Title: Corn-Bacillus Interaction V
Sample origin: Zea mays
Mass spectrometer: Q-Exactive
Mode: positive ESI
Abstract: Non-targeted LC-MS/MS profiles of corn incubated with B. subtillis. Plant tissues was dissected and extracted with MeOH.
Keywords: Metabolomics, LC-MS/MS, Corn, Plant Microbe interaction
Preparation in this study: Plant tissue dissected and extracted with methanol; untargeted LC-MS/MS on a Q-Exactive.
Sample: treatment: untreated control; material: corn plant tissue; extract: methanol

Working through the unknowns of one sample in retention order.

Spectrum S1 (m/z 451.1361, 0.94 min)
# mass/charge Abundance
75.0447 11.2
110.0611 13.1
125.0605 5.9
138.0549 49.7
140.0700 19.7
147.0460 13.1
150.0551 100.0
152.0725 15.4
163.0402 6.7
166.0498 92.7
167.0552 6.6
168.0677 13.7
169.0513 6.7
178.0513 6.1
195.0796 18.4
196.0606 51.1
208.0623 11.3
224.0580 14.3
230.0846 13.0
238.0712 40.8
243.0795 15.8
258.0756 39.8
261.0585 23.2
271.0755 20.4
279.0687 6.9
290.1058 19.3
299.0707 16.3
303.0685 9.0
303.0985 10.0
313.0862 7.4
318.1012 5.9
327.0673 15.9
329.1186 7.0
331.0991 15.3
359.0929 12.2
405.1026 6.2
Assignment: Low-mass fragments fit 125.0605 C7H9O2+, 110.0611 C6H8NO+, 75.0447 C3H7O2+.

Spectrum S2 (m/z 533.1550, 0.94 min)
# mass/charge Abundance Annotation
76.0396 8.6 C2H6NO2+
84.0445 8.6 C4H6NO+
129.0659 5.8 C5H9N2O2+
130.0499 26.0 C5H8NO3+
131.0450 10.2 C4H7N2O3+
138.0550 10.0 C7H8NO2+
140.0682 9.4
162.0219 7.0 C5H8NO3S+
166.0499 13.9 C8H8NO3+
170.0270 11.9 C7H8NO2S+
172.0428 6.7 C7H10NO2S+
177.0329 100.0
178.0363 5.9
179.0511 10.5 C8H9N3S+•
196.0427 97.0 C9H10NO2S+
197.0458 10.9
198.0220 35.0 C8H8NO3S+
199.0716 5.9 C8H11N2O4+
210.0220 37.7 C9H8NO3S+
224.0412 5.2 C6H10NO8+
231.0437 12.9
233.0591 11.0
234.0218 8.7
251.0480 30.2
252.0360 8.0 C7H10NO9+
262.0161 6.0
287.0549 17.5
288.0642 10.6
299.0693 29.2 C12H15N2O5S+
300.0718 5.3
306.0743 11.8
309.0533 6.6 C13H13N2O5S+
337.0482 13.6 C14H13N2O6S+ (loss of C6H16N2O5)
354.0758 14.6
372.0861 8.9 C14H18N3O7S+ (loss of C6H11NO4)
426.0960 11.4 C17H20N3O8S+ (loss of C3H9NO3)
Assignment: Ion C20H29N4O11S+, likely [M+H]+ of C20H28N4O11S; structure open.

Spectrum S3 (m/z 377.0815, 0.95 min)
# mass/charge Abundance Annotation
85.0293 8.1 C4H5O2+
97.0292 4.7 C5H5O2+
127.0405 8.0
140.0484 5.4
147.0441 28.1 C9H7O2+
152.0342 28.4
155.0724 7.2
156.1041 6.8
163.0390 34.1 C9H7O3+
169.0284 9.9
180.0291 100.0
181.0327 12.1
185.0213 21.4 C9H6NaO3+ (loss of C7H12O6)
197.0426 11.1 C7H10NaO5+ (loss of C9H8O4)
198.0431 22.5
199.0598 11.2 C9H11O5+ (loss of C7H7NaO4)
215.0527 46.9 C7H12NaO6+ (loss of C9H6O3)
233.0270 40.0 C6H10NaO8+ (loss of C10H8O)
309.0893 5.8
359.0805 9.1
377.0845 69.0 precursor
Assignment: Best ion formula, uncertain: C16H18NaO9+.

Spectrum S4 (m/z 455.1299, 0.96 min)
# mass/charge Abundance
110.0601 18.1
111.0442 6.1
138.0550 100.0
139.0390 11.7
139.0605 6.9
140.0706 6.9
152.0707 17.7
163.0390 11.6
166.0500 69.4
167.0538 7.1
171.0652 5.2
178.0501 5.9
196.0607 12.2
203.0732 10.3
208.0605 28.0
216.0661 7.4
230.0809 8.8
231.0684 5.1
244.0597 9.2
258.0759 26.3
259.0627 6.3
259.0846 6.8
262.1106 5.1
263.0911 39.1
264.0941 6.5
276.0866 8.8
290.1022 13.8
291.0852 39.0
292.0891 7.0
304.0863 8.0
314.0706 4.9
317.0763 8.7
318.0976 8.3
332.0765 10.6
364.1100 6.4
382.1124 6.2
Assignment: Ranked ion formulas (unconfirmed): C19H23N2O11+ 0.25.

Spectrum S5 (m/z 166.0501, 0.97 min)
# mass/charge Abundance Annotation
84.9598 16.9
95.0491 5.2 C6H7O+ (loss of C2HNO2)
102.9702 4.0
110.0600 5.4 C6H8NO+ (loss of C2O2)
116.0125 0.9
120.0808 1.3
120.9808 1.7
122.0600 3.9 C7H8NO+ (loss of CO2)
123.0440 4.0 C7H7O2+ (loss of HNCO)
138.0549 3.1 C7H8NO2+ (loss of CO)
141.0546 1.0
143.9967 1.1
147.0441 1.2
151.0265 2.7 C7H5NO3+•
166.0499 100.0 precursor
Assignment: Composition C8H8NO3+; not identified further. May be an in-source fragment.

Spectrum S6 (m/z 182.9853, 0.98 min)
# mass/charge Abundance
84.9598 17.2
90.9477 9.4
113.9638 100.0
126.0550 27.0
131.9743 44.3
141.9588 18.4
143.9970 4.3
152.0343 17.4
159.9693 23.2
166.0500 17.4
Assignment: Likely inorganic or metal-containing ion.

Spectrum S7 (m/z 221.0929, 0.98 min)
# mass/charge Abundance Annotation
84.9598 5.7
90.9767 6.5
91.0542 6.2 C7H7+ (loss of C4H6N2O3)
119.0492 16.0 C8H7O+ (loss of C3H6N2O2)
120.0808 24.4 C8H10N+ (loss of C3H3NO3)
133.0650 8.8 C9H9O+ (loss of C2H4N2O2)
144.1403 6.5
147.0461 10.0
148.0390 6.2 C8H6NO2+ (loss of C3H7NO)
160.0779 8.2
161.0597 25.4 C10H9O2+ (loss of CH4N2O)
163.0413 14.3
164.0343 5.6 C8H6NO3+ (loss of C3H7N)
166.0888 12.8
172.1333 18.9
176.0707 18.0 C10H10NO2+ (loss of CH3NO)
177.1048 5.8
178.1253 14.4
190.1438 9.4
191.0573 10.5 C10H9NO3+•
199.9999 4.0
204.0656 100.0 C11H10NO3+ (loss of NH3)
204.1055 12.3
205.0690 16.5
221.0923 68.6 precursor
Assignment: Best ion formula, uncertain: C11H13N2O3+.
Chance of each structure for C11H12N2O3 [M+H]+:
- 5-hydroxy-l-tryptophan, NC(Cc1c[nH]c2ccc(O)cc12)C(=O)O 0.22
- not listed 0.78

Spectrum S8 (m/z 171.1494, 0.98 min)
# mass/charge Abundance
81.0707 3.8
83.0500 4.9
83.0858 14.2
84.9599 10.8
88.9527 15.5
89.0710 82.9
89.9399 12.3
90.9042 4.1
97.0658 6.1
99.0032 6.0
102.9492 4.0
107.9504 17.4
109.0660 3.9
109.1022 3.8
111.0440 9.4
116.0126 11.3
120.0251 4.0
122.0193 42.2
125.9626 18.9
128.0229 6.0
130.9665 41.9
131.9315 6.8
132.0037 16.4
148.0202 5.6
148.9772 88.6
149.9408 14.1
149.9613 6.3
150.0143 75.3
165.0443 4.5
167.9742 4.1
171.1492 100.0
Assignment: Best ion formula, uncertain: C9H19N2O+. A better scan would help confirm this. Some main peaks are unassigned, so the spectrum may be mixed.

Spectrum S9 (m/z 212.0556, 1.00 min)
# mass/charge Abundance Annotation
88.0758 7.8
95.0502 9.5 C6H7O+ (loss of C3H3NO4)
110.0601 27.9 C6H8NO+ (loss of C3H2O4)
111.0454 4.2
122.0602 5.9 C7H8NO+ (loss of C2H2O4)
123.0455 5.0
136.0397 5.8 C7H6NO2+ (loss of C2H4O3)
138.0551 34.9 C7H8NO2+ (loss of C2H2O3)
139.0408 12.7
151.0284 5.6
156.0675 4.6
164.0345 9.1 C8H6NO3+ (loss of CH4O2)
166.0500 100.0 C8H8NO3+ (loss of CH2O2)
167.0535 11.5
168.0681 5.8
179.0237 4.5
194.0448 29.6 C9H8NO4+ (loss of H2O)
212.0586 4.5
Assignment: Likely DIMBOA, COc1ccc2c(c1)OC(O)C(=O)N2O (C9H9NO5, [M+H]+).
Chance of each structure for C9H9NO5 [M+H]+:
- DIMBOA, COc1ccc2c(c1)OC(O)C(=O)N2O 0.76
- not listed 0.24

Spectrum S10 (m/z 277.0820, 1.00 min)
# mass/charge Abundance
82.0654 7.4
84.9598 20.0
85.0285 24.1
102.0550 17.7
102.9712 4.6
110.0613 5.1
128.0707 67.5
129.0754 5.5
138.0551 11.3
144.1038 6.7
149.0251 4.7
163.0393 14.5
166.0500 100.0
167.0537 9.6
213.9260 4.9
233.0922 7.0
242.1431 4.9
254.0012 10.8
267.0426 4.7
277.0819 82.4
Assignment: Ranked ion formulas (unconfirmed): C13H13N2O5+ 0.62. The first would be C13H12N2O5 as [M+H]+. Under C13H13N2O5+: main product ions: 233.0922 C12H13N2O3+, 166.0500 C8H8NO3+, 163.0393 C9H7O3+, 138.0551 C7H8NO2+, 102.0550 C4H8NO2+, 85.0285 C4H5O2+, 82.0654 C5H8N+.

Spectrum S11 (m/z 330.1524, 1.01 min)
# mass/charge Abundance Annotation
85.0294 12.5 C4H5O2+
86.0965 57.1 C5H12N+
97.0293 5.6 C5H5O2+
111.0444 8.9 C6H7O2+
116.0720 10.2
125.0599 11.7 C7H9O2+
132.0459 3.9
143.0316 27.3 C4H8NaO4+ (loss of C9H17NO3)
166.0521 7.5
168.0293 76.0 C7H6NO4+ (loss of C6H19NaO3)
168.0994 9.8 C7H15NNaO2+ (loss of C6H10O5)
169.0349 8.8
169.0517 32.9
187.1100 4.4
199.1828 5.7
203.1388 8.3
210.0425 4.5
210.1103 57.3 C9H17NNaO3+ (loss of C4H8O4)
211.1162 5.3
217.1183 8.8
240.1243 6.8 C12H18NO4+ (loss of CH7NaO3)
243.1374 5.6
249.0319 4.5
261.0584 6.3
267.0034 3.4
285.0172 5.0
294.1357 7.3
308.9016 3.8
330.1522 100.0 precursor
Assignment: Best ion formula, uncertain: C13H25NNaO7+. A better scan would help confirm this.

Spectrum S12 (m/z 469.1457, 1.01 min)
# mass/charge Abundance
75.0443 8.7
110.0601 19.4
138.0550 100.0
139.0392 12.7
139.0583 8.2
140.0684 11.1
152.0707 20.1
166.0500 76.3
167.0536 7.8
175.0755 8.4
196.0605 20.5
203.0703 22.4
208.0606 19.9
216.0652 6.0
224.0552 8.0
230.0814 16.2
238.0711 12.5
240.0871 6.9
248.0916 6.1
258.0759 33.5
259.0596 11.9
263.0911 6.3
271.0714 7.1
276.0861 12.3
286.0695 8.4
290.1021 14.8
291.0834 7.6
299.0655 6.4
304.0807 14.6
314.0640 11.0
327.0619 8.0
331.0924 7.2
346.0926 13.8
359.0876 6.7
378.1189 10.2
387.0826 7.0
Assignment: Low-mass fragments fit 75.0443 C3H7O2+. Ranked ion formulas (unconfirmed): C20H25N2O11+ 0.17.

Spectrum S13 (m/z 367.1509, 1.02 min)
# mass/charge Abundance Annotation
85.0286 9.5 C4H5O2+
130.0652 18.9 C9H8N+
131.0340 4.9 C5H7O4+
132.0808 10.3 C9H10N+
138.0552 6.7 C7H8NO2+
144.0809 21.8 C10H10N+
146.0601 28.3 C9H8NO+
156.0810 31.4 C11H10N+
157.0846 4.2
168.0807 11.3 C12H10N+ (loss of C5H13NO7)
170.0626 6.8
172.0609 5.2 C7H10NO4+ (loss of C10H13NO3)
183.0918 12.1 C12H11N2+ (loss of C5H12O7)
188.0707 67.4 C11H10NO2+ (loss of C6H13NO5)
189.0770 9.9
202.0866 14.3 C12H12NO2+ (loss of C5H11NO5)
218.0664 11.7 C8H12NO6+ (loss of C9H11NO)
229.0762 5.6
229.0973 100.0 C13H13N2O2+ (loss of C4H10O5)
230.1042 16.2 C13H14N2O2+•
240.1021 7.1 C15H14NO2+ (loss of C2H9NO5)
254.0849 5.0
258.1122 19.8 C15H16NO3+ (loss of C2H7NO4)
259.1148 4.6
271.1075 9.7 C15H15N2O3+ (loss of C2H8O4)
276.1229 19.5 C15H18NO4+ (loss of C2H5NO3)
283.1080 4.4 C16H15N2O3+ (loss of CH8O4)
296.0912 4.3 C17H14NO4+ (loss of H9NO3)
303.1385 8.4
314.1077 5.2
331.1280 19.5 C17H19N2O5+ (loss of 2 H2O)
332.1188 42.1
333.1223 9.4
349.1396 40.4 C17H21N2O6+ (loss of H2O)
350.1420 11.1
367.1555 4.9
Assignment: Likely 1-beta-D-Glucopyranosyl-L-tryptophan, NC(Cc1cn(C2OC(CO)C(O)C(O)C2O)c2ccccc12)C(=O)O or a close isomer (C17H22N2O7, [M+H]+).
Chance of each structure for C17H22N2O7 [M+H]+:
- Tryptophan 2-C-mannoside, NC(Cc1c(C2OC(CO)C(O)C(O)C2O)[nH]c2ccccc12)C(=O)O 0.30
- 1-beta-D-Glucopyranosyl-L-tryptophan, NC(Cc1cn(C2OC(CO)C(O)C(O)C2O)c2ccccc12)C(=O)O 0.22
- O=C(O)C1Cc2c([nH]c3ccccc23)C(C(O)C(O)C(O)C(O)CO)N1 0.03
- not listed 0.45

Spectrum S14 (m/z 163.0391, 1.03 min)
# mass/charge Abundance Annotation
79.0544 3.1 C6H7+ (loss of C3O3)
80.9453 13.3
84.9599 8.7
89.0387 16.4 C7H5+ (loss of C2H2O3)
98.9555 4.4
102.0550 15.0
107.0492 7.7 C7H7O+ (loss of C2O2)
116.9663 31.4
117.0335 25.6 C8H5O+ (loss of CH2O2)
118.0368 3.3
119.0491 3.7 C8H7O+ (loss of CO2)
135.0441 70.0 C8H7O2+ (loss of CO)
136.0477 6.5
139.9822 69.0
140.9821 7.2
141.9785 6.3
145.0285 47.6 C9H5O2+ (loss of H2O)
146.0318 6.8
147.0442 20.1
163.0391 100.0 precursor
Assignment: Best ion formula, uncertain: C9H7O3+.
Chance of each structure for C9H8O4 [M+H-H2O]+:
- Caffeic acid, O=C(O)C=Cc1ccc(O)c(O)c1 0.30
- not listed 0.70

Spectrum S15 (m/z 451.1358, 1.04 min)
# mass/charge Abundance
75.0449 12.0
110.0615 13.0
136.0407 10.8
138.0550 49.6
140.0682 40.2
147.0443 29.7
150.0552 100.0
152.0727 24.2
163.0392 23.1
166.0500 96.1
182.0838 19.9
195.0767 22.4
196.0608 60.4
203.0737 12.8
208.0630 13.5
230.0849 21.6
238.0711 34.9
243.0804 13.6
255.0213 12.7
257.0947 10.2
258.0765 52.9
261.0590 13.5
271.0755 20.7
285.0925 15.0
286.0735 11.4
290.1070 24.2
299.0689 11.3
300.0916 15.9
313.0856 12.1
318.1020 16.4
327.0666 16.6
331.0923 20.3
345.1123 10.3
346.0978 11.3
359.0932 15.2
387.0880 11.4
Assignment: Low-mass fragments fit 75.0449 C3H7O2+.

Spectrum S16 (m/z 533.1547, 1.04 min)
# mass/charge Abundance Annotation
76.0396 5.9 C2H6NO2+
84.0445 7.8 C4H6NO+
129.0659 6.0 C5H9N2O2+
130.0499 25.2 C5H8NO3+
131.0451 11.3 C4H7N2O3+
138.0551 11.2 C7H8NO2+
145.0608 6.3 C5H9N2O3+
149.0382 6.1
162.0219 7.1 C5H8NO3S+
166.0499 12.1 C8H8NO3+
170.0272 11.1 C7H8NO2S+
172.0430 5.6 C7H10NO2S+
177.0330 93.8
178.0362 6.9
179.0486 12.0
188.0707 13.4 C11H10NO2+
196.0428 100.0 C9H10NO2S+
197.0462 10.7
198.0220 35.8 C8H8NO3S+
210.0221 38.6 C9H8NO3S+
231.0435 12.4
233.0591 14.0
234.0219 7.7
251.0482 31.4
252.0304 8.9
262.0162 7.3
288.0641 9.2
299.0693 31.8 C12H15N2O5S+
300.0710 5.9
306.0748 10.4
309.0528 7.2 C13H13N2O5S+
337.0485 14.2 C14H13N2O6S+ (loss of C6H16N2O5)
354.0757 14.2 C14H16N3O6S+ (loss of C6H13NO5)
372.0861 9.5 C14H18N3O7S+ (loss of C6H11NO4)
426.0975 9.2 C17H20N3O8S+ (loss of C3H9NO3)
533.1547 6.0 precursor
Assignment: Ion C20H29N4O11S+, likely [M+H]+ of C20H28N4O11S; structure open. Class: Carboxylic acids and derivatives.
